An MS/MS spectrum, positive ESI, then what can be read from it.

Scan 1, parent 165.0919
strong (>30%): 55.9341 68.9963 [C3HO2+ loss of C7H12] 92.0485 51.0219 [C4H3+] 67.0535 [C5H7+ loss of C5H6O2]
medium (5-30%): 53.0385 [C4H5+]
Assignment: Ion C10H13O2+, likely [M+H]+ of C10H12O2; structure open. Elutes at 239 s.
Possible structures for C10H12O2 [M+H]+ (probability): Isopropyl benzoate, CC(C)OC(=O)c1ccccc1 0.42; 6-(pent-2-en-1-yl)-2H-pyran-2-one, CCC=CCc1cccc(=O)o1 0.14; 6-[(E)-pent-1-enyl]pyran-2-one, CCCC=Cc1cccc(=O)o1 0.11; none of these 0.33

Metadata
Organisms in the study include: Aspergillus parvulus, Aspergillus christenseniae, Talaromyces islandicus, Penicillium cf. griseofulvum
Mass spectrometer: 6545 Q-TOF LC/MS
Data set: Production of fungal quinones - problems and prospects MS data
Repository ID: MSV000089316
